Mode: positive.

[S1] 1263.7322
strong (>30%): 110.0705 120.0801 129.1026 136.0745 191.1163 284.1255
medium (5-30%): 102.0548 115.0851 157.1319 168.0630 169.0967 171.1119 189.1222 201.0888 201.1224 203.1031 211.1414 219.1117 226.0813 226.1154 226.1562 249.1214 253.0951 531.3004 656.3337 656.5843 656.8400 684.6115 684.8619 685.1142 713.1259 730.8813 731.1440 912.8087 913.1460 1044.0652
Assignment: Low-mass fragments fit 115.0851 C5H11N2O+, 110.0705 C5H8N3+, 102.0548 C4H8NO2+. Commonly read as 110.0705 (histidine immonium), though other structures fit. Observed at 409 s.

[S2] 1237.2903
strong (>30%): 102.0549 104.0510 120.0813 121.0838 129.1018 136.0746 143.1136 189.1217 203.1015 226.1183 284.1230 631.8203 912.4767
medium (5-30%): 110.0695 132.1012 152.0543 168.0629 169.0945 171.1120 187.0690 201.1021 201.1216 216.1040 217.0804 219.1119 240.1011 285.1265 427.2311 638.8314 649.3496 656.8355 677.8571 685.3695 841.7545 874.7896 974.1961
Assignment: Low-mass fragments fit 102.0549 C4H8NO2+. Observed at 409 s.

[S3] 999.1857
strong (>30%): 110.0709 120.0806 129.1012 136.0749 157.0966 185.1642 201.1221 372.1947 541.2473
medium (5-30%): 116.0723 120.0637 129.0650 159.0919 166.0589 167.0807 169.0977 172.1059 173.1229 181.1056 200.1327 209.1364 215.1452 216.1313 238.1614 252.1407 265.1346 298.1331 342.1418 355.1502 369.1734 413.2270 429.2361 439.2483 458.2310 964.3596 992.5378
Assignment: Low-mass fragments fit 129.0650 C5H9N2O2+. Observed at 409 s.

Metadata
Organism: Homo sapiens
Instrument: maXis
Preparation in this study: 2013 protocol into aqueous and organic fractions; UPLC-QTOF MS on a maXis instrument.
Method: aqueous extract, maXis
Material: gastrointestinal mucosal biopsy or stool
Project: Human dataset
MassIVE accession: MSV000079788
